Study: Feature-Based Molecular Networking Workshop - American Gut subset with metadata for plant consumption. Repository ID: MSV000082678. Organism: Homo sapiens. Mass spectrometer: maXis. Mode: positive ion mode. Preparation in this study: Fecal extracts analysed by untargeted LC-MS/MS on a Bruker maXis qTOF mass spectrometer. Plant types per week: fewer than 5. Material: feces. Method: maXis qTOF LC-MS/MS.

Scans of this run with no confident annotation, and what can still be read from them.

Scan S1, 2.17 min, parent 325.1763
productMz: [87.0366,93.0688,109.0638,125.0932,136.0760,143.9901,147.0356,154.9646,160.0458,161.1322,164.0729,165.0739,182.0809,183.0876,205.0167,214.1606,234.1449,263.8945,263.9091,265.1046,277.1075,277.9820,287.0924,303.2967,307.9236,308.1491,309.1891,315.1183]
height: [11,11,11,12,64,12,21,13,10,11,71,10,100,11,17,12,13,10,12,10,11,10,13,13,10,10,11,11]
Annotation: Tentative composition C16H25N2O5+.

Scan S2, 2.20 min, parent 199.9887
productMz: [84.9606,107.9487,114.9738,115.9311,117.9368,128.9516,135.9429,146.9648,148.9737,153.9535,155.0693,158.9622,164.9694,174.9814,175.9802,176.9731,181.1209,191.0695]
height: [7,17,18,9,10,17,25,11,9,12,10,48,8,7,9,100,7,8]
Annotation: Likely inorganic or metal-containing ion.

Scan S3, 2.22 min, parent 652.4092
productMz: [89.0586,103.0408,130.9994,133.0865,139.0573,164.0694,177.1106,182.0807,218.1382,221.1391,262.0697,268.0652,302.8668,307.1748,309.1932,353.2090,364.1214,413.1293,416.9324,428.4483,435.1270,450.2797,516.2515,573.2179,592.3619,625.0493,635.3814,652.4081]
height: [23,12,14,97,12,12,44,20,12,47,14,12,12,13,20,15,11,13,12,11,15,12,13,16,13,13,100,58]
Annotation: Tentative composition C28H62NO15+.

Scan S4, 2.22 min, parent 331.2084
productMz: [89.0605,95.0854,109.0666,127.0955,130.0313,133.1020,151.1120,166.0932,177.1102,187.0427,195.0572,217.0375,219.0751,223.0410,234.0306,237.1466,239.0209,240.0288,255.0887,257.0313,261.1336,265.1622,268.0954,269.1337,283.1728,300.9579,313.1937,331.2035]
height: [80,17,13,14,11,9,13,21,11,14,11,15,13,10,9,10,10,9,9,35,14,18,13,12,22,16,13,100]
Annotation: Low-mass fragments fit 133.1020 C10H13+, 95.0854 C7H11+, 89.0605 C4H9O2+. Often a marker: 89.0605 (polyethylene glycol unit); isomers are possible. Formula: undetermined. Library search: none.

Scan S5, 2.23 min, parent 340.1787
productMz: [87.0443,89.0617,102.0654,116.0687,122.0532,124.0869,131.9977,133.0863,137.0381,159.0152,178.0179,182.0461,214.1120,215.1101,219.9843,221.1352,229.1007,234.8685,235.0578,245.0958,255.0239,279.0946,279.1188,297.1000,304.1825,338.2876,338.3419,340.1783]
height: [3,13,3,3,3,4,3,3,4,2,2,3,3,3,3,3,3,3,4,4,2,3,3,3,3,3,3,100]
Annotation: Low-mass fragments fit 102.0654 C3H8N3O+, 87.0443 C4H7O2+. Formula: undetermined. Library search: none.

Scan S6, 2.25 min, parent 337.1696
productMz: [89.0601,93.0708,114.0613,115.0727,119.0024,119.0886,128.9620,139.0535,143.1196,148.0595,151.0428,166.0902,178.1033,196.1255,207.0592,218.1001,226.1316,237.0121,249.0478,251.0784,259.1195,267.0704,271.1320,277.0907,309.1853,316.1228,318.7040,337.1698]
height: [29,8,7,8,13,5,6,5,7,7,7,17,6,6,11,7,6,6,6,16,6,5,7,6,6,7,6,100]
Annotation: Low-mass fragments fit 93.0708 C7H9+, 89.0601 C4H9O2+. Often a marker: 89.0601 (polyethylene glycol unit); isomers are possible. Formula: undetermined. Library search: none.

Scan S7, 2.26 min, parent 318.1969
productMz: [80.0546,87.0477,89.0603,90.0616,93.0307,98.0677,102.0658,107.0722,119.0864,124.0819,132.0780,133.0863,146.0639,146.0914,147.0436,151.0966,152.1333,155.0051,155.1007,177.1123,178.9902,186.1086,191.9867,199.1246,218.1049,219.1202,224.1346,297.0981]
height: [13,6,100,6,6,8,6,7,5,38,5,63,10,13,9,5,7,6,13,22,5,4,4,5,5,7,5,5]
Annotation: Low-mass fragments fit 102.0658 C3H8N3O+, 89.0603 C4H9O2+. Often a marker: 89.0603 (polyethylene glycol unit); isomers are possible. Formula: undetermined. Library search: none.

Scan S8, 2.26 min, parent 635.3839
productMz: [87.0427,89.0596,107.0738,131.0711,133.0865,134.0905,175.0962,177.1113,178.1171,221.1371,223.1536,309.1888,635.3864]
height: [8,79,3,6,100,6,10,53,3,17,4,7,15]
ion: [null,"C4H9O2+",null,"C6H11O3+","C6H13O3+",null,"C8H15O4+","C8H17O4+",null,null,null,null,"C28H59O15+ precursor"]
Annotation: Likely HO-PEG14-OH, OCCOCCOCCOCCOCCOCCOCCOCCOCCOCCOCCOCCOCCOCCO (C28H58O15, [M+H]+). Likely class: Organooxygen compounds.
Structure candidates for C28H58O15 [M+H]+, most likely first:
- HO-PEG14-OH, OCCOCCOCCOCCOCCOCCOCCOCCOCCOCCOCCOCCOCCOCCO 0.79
- other 0.21

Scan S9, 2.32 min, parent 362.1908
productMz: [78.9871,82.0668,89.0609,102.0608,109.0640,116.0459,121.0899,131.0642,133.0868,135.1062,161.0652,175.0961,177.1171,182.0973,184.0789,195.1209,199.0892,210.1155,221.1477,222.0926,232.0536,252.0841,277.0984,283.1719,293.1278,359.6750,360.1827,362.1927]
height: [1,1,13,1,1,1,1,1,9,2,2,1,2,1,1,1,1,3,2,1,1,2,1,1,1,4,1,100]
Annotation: Low-mass fragments fit 133.0868 C6H13O3+, 89.0609 C4H9O2+. Often a marker: 133.0868 (polyethylene glycol unit), 89.0609 (polyethylene glycol unit); isomers are possible. Formula: undetermined. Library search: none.

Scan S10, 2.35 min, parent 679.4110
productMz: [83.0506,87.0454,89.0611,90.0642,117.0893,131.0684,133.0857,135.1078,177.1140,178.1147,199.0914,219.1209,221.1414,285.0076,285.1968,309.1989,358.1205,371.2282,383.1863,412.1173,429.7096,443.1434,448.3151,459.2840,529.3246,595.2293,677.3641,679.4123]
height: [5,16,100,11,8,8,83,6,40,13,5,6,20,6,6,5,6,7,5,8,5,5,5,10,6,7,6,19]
ion: [null,"C4H7O2+","C4H9O2+",null,null,null,"C6H13O3+",null,null,null,null,null,null,"C7H9O12+",null,null,null,"C16H35O9+",null,null,null,null,null,"C20H43O11+","C24H49O12+",null,null,"C30H63O16+ precursor"]
Annotation: Tentative composition C30H63O16+. Another ion of the same compound would help confirm this.

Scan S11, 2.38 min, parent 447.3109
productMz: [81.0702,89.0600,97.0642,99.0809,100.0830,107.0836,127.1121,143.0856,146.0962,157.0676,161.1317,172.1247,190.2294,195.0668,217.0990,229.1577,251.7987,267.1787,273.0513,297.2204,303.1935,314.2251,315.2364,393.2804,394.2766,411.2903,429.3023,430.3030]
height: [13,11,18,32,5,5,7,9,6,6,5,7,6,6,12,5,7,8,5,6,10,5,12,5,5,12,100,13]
ion: ["C6H9+",null,"C6H9O+","C6H11O+",null,null,"C8H15O+","C11H11+",null,null,"C12H17+",null,null,"C10H11O4+",null,"C16H21O+",null,null,null,"C21H29O+",null,null,null,"C27H37O2+ (loss of 3 H2O)",null,"C27H39O3+ (loss of 2 H2O)","C27H41O4+ (loss of H2O)",null]
Annotation: Likely formula C27H42O5 ([M+H]+, ion C27H43O5+).
Structure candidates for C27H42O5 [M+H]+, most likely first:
- CC1CCC2(OC1)OC1CC3C4CCC5CC(O)CCC5(C)C4C(=O)C(O)C3(C)C1C2C 0.14
- CC1CCC2(OC1)OC1CC3C4CC(=O)C5(O)CC(O)CCC5(C)C4CCC3(C)C1C2C 0.06
- Leontogenin, CC1CCC2(OC1)OC1CC3C4C(CCC3(C)C1C2C)C1(C)CCC(O)CC1(O)C4C=O 0.04
- other 0.76

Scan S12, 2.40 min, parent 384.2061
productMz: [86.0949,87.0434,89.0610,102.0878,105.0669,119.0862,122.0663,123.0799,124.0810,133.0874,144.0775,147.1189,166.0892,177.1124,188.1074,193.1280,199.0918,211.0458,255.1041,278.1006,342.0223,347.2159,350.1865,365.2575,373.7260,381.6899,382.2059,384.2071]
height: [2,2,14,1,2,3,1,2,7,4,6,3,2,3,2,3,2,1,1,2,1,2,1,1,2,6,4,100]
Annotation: Low-mass fragments fit 119.0862 C9H11+, 89.0610 C4H9O2+, 87.0434 C4H7O2+. Often a marker: 89.0610 (polyethylene glycol unit); isomers are possible. Formula: undetermined. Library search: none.

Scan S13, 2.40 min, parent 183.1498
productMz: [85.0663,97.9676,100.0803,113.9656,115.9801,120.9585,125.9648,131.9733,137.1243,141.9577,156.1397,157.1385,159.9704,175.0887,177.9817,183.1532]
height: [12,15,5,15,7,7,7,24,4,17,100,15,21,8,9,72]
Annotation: Precursor loses HCN to 156.1397. Low-mass fragments fit 156.1397 C9H18NO+. Formula: undetermined. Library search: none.

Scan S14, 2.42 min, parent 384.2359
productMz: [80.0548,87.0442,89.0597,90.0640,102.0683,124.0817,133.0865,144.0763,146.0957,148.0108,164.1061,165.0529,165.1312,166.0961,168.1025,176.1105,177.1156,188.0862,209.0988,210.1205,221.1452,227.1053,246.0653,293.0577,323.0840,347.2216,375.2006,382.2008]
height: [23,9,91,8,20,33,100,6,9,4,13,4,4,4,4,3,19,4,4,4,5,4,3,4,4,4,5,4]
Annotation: Low-mass fragments fit 144.0763 C5H10N3O2+, 89.0597 C4H9O2+, 87.0442 C4H7O2+. Often a marker: 89.0597 (polyethylene glycol unit); isomers are possible. Formula: undetermined. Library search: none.

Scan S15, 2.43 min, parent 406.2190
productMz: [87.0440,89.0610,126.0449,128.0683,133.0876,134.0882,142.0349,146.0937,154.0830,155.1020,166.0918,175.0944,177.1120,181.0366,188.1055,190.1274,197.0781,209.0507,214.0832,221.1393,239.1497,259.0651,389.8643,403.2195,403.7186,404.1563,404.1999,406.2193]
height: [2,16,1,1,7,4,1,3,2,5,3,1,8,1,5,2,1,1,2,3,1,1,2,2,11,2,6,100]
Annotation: Low-mass fragments fit 89.0610 C4H9O2+, 87.0440 C4H7O2+. Often a marker: 89.0610 (polyethylene glycol unit); isomers are possible. Formula: undetermined. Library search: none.

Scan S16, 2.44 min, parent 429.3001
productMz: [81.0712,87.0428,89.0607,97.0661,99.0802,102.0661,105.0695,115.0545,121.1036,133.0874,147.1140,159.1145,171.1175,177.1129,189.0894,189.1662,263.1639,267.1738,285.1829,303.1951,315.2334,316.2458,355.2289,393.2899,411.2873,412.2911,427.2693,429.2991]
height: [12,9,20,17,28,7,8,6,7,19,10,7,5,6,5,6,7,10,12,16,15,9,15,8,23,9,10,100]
ion: ["C6H9+",null,null,"C6H9O+","C6H11O+",null,"C8H9+","C9H7+",null,null,null,null,"C13H15+",null,null,null,"C16H23O3+","C19H23O+",null,"C19H27O3+","C21H31O2+",null,"C23H31O3+ (loss of C4H10O)",null,null,null,null,"C27H41O4+ precursor"]
Annotation: Likely formula C27H40O4 ([M+H]+, ion C27H41O4+).
Structure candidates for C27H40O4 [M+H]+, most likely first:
- CC1CCC2(OC1)OC1CC3C4CC(O)C5=CC(=O)CCC5(C)C4CCC3(C)C1C2C 0.13
- 9-Dehydrohecogenin, CC1CCC2(OC1)OC1CC3C4CCC5CC(O)CCC5(C)C4=CC(=O)C3(C)C1C2C 0.06
- other 0.81

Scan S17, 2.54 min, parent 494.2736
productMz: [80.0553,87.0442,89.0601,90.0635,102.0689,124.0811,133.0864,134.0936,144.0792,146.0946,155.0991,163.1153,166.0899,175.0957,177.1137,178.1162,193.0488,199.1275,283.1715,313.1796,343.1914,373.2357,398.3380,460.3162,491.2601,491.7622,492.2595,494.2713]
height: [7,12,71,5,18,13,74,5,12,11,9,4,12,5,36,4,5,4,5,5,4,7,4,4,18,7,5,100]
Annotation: Low-mass fragments fit 89.0601 C4H9O2+, 87.0442 C4H7O2+. Often a marker: 89.0601 (polyethylene glycol unit); isomers are possible. Formula: undetermined. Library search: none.

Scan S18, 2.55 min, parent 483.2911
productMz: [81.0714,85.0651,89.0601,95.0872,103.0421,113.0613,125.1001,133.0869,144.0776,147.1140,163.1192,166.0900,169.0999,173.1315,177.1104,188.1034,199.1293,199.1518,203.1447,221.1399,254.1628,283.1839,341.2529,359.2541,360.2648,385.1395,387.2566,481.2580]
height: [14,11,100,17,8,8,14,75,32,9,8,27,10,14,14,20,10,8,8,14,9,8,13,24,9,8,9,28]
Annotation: Low-mass fragments fit 133.0869 C6H13O3+, 89.0601 C4H9O2+. Often a marker: 133.0869 (polyethylene glycol unit), 89.0601 (polyethylene glycol unit); isomers are possible. Formula: undetermined. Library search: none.

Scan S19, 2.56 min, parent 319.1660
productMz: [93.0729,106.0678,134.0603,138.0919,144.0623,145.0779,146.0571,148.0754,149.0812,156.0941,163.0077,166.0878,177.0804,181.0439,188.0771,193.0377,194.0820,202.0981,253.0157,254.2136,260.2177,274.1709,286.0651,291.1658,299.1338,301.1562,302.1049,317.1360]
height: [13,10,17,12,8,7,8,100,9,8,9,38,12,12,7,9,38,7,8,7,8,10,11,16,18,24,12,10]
ion: [null,null,"C8H8NO+","C8H12NO+",null,null,null,"C9H10NO+",null,null,null,"C9H12NO2+",null,null,null,null,"C10H12NO3+",null,null,null,null,null,null,null,null,"C17H21N2O3+ (loss of H2O)",null,null]
Annotation: Likely formula C17H22N2O4 ([M+H]+, ion C17H23N2O4+).
